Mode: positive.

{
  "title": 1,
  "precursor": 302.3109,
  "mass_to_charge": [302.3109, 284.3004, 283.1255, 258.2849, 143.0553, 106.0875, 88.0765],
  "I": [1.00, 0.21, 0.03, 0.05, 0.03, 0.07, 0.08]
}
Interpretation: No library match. No confident formula. Neutral losses: H2O to 284.3004. Fragments with one fitting formula: 88.0765 C4H10NO+. tR 346 s.

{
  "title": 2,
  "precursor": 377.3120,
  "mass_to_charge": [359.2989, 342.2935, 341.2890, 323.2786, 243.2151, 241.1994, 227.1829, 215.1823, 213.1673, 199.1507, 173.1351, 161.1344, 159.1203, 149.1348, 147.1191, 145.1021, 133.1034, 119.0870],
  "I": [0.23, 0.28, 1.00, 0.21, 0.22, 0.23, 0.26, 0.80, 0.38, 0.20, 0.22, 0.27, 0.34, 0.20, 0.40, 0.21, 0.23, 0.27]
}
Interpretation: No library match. No confident formula. Neutral losses: H2O to 359.2989, 2 H2O to 341.2890, 3 H2O to 323.2786. Fragments with one fitting formula: 145.1021 C11H13+. tR 347 s.

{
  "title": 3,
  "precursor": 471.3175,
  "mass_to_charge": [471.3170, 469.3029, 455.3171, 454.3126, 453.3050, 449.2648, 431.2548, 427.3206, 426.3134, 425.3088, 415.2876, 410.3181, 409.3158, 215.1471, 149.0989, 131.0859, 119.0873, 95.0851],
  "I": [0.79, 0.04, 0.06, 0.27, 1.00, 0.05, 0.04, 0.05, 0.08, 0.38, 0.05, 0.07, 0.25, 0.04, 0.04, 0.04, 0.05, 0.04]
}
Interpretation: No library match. No confident formula. Neutral losses: H2O to 453.3050, CH2O2 to 425.3088. tR 351 s.

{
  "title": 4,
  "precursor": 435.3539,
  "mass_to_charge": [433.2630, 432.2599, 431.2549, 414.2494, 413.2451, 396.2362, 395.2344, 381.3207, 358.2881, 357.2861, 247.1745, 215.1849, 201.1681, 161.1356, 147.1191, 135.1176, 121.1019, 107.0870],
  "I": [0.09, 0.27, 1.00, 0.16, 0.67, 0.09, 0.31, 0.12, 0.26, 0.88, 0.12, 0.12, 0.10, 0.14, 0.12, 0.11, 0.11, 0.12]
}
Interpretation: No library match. No confident formula. Neutral losses: 3 H2O to 381.3207. Fragments with one fitting formula: 135.1176 C10H15+, 121.1019 C9H13+. tR 352 s.

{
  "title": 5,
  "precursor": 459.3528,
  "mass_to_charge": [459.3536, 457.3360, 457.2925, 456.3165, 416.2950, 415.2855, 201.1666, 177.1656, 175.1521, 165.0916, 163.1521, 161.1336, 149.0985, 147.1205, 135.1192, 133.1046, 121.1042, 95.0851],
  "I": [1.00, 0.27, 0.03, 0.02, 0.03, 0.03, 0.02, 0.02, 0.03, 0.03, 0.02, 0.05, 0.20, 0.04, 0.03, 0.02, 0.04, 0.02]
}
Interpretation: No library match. No confident formula. tR 363 s.

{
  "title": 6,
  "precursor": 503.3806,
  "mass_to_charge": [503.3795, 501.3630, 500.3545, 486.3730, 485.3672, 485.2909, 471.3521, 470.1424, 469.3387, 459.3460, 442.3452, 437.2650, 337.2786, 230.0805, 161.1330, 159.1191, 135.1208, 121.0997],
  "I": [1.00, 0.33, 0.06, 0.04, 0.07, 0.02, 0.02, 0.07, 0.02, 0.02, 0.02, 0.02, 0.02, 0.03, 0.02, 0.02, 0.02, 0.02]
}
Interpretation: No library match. No confident formula. Neutral losses: H2O to 485.3672. Fragments with one fitting formula: 161.1330 C12H17+. tR 365 s.

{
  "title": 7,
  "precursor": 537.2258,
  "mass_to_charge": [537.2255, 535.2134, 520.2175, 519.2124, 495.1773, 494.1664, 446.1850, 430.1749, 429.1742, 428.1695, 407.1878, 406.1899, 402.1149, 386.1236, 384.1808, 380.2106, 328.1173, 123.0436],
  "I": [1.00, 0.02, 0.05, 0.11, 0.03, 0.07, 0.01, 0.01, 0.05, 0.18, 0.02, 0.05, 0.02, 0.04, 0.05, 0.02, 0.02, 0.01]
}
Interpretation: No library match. No confident formula. Neutral losses: H2O to 519.2124, C3H6 to 495.1773. tR 378 s.

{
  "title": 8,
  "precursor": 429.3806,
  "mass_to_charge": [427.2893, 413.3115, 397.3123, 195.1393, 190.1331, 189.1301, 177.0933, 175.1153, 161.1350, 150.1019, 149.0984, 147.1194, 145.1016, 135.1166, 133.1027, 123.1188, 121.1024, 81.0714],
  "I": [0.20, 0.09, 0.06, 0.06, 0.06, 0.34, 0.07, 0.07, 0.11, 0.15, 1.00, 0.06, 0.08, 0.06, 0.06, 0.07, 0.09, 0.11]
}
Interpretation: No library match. No confident formula. Fragments with one fitting formula: 145.1016 C11H13+, 135.1166 C10H15+, 121.1024 C9H13+. tR 384 s.

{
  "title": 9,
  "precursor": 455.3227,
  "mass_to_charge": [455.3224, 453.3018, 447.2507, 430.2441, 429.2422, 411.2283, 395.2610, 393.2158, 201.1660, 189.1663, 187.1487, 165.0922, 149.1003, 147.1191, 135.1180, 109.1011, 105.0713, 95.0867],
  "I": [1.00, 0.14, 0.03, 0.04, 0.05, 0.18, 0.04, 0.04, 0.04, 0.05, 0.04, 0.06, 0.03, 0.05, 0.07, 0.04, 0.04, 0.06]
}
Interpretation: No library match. No confident formula. Fragments with one fitting formula: 135.1180 C10H15+, 109.1011 C8H13+, 95.0867 C7H11+. tR 386 s.

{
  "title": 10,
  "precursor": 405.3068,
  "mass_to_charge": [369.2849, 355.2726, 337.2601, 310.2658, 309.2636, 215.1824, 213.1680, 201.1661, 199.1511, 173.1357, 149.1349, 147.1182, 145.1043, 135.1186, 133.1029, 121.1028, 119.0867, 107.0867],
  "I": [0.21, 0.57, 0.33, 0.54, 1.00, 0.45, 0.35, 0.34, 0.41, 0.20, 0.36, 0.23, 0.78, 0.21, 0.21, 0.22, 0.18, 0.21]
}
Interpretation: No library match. No confident formula. Neutral losses: 2 H2O to 369.2849. Fragments with one fitting formula: 107.0867 C8H11+. tR 389 s.

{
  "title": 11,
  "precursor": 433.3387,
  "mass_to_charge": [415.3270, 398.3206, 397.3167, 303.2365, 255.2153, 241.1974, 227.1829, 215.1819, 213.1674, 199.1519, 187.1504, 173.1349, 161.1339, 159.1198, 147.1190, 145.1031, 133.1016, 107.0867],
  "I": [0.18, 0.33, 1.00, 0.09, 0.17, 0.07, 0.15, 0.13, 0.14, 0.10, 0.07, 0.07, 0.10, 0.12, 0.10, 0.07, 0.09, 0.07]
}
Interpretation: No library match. No confident formula. Neutral losses: H2O to 415.3270, 2 H2O to 397.3167. Fragments with one fitting formula: 133.1016 C10H13+, 107.0867 C8H11+. tR 391 s.

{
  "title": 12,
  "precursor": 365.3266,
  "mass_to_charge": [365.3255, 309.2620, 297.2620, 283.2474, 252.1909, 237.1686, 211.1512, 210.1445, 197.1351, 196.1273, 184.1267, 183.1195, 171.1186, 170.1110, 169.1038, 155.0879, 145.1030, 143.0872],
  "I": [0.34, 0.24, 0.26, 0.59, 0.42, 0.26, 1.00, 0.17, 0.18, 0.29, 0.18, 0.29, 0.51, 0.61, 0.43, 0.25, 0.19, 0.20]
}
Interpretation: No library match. No confident formula. Neutral losses: C4H8 to 309.2620, C5H8 to 297.2620. tR 394 s.

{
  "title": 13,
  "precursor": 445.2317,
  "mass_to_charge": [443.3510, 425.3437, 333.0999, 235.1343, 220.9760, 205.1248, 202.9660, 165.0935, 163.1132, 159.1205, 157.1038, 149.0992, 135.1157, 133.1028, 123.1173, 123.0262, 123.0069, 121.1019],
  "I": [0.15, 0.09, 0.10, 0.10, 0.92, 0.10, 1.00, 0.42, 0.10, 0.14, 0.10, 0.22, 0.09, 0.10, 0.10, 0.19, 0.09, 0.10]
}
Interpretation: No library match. No confident formula. Fragments with one fitting formula: 123.1173 C9H15+, 121.1019 C9H13+. tR 398 s.

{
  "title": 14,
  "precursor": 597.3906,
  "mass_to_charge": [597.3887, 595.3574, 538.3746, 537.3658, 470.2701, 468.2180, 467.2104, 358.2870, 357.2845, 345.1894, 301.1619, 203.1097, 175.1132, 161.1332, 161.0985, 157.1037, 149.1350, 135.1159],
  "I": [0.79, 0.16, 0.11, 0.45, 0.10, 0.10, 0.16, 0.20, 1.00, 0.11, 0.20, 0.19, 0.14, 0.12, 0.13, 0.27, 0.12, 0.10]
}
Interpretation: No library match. No confident formula. Neutral losses: C2H4O2 to 537.3658. Fragments with one fitting formula: 161.1332 C12H17+. tR 398 s.

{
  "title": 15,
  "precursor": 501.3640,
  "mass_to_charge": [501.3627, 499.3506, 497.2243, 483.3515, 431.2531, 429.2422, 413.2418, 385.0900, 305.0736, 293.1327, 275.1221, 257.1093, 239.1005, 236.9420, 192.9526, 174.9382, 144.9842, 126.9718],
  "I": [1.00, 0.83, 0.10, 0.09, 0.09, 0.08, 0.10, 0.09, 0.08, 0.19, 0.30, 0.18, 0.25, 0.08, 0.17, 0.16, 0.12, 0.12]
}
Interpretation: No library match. Ranked ion formulas (unconfirmed): C25H49N4O6+, score 0.13. Neutral losses: H2O to 483.3515. tR 401 s.

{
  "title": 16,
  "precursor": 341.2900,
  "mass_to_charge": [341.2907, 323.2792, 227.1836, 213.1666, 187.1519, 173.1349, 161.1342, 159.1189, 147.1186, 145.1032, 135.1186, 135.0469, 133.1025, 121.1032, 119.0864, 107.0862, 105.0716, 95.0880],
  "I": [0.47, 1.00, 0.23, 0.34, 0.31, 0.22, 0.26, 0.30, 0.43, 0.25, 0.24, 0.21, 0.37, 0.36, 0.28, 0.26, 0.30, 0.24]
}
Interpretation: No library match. No confident formula. Neutral losses: H2O to 323.2792. Fragments with one fitting formula: 119.0864 C9H11+, 107.0862 C8H11+. tR 406 s.

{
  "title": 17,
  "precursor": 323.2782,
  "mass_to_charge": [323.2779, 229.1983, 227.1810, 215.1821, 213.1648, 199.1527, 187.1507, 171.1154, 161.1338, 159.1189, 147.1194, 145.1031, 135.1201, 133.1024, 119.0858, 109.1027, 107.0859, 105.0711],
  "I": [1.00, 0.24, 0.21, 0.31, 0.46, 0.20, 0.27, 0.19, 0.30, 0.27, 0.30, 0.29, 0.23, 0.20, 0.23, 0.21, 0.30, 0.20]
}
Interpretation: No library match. No confident formula. Fragments with one fitting formula: 119.0858 C9H11+, 107.0859 C8H11+. tR 410 s.

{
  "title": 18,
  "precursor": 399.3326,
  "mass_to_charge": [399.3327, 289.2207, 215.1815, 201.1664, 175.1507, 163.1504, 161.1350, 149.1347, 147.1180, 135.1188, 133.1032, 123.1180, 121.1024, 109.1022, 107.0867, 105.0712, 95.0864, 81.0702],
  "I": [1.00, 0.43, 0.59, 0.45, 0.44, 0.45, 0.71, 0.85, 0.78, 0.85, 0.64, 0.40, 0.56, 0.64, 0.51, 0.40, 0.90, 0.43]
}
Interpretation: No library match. No confident formula. Fragments with one fitting formula: 123.1180 C9H15+, 121.1024 C9H13+, 109.1022 C8H13+, 107.0867 C8H11+, 95.0864 C7H11+, 81.0702 C6H9+. tR 412 s.

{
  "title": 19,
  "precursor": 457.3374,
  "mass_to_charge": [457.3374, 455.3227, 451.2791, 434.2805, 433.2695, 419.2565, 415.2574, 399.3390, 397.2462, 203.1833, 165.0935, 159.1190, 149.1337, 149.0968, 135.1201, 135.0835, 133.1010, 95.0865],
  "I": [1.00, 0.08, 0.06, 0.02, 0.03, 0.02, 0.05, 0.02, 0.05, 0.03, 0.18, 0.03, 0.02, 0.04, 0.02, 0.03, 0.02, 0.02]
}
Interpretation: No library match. No confident formula. Fragments with one fitting formula: 149.1337 C11H17+, 149.0968 C10H13O+, 133.1010 C10H13+, 95.0865 C7H11+. tR 413 s.

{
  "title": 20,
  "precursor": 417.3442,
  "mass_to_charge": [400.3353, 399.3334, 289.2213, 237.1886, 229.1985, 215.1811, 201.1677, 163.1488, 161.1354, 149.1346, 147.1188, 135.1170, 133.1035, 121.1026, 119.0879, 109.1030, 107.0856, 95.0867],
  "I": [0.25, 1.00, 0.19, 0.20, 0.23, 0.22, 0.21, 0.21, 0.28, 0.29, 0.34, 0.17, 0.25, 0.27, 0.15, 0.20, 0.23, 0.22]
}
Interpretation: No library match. No confident formula. Neutral losses: H2O to 399.3334. Fragments with one fitting formula: 163.1488 C12H19+, 135.1170 C10H15+, 107.0856 C8H11+, 95.0867 C7H11+. tR 413 s.

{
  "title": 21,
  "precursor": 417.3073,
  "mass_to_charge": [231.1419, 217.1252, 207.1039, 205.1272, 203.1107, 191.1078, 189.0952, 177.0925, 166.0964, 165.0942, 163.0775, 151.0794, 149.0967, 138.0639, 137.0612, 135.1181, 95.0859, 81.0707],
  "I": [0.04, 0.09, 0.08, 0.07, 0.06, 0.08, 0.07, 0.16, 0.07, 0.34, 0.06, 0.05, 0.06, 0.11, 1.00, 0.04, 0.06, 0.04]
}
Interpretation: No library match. No confident formula. Fragments with one fitting formula: 149.0967 C10H13O+, 95.0859 C7H11+. tR 423 s.

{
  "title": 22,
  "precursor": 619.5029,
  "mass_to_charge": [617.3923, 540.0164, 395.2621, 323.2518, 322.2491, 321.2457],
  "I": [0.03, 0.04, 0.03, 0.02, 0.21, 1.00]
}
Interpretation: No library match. Ranked ion formulas (unconfirmed): C37H67N2O5+, score 0.09. tR 432 s.

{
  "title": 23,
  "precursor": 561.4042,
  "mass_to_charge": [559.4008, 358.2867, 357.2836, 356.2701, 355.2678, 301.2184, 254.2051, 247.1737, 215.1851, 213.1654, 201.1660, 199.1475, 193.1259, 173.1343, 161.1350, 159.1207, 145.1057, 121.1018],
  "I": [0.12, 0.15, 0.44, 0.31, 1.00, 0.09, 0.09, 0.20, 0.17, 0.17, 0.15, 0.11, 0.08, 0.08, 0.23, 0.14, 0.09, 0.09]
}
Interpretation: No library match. No confident formula. Fragments with one fitting formula: 121.1018 C9H13+. tR 445 s.

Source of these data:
Species: Homo sapiens
Mass spectrometer: maXis
Preparation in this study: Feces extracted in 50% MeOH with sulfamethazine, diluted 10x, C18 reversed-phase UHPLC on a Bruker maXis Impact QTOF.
Material: feces
Extract: 50% methanol
Clinical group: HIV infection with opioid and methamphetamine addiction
Treatment: no buffer
Method: C18 RP-UHPLC, Bruker maXis Impact
Data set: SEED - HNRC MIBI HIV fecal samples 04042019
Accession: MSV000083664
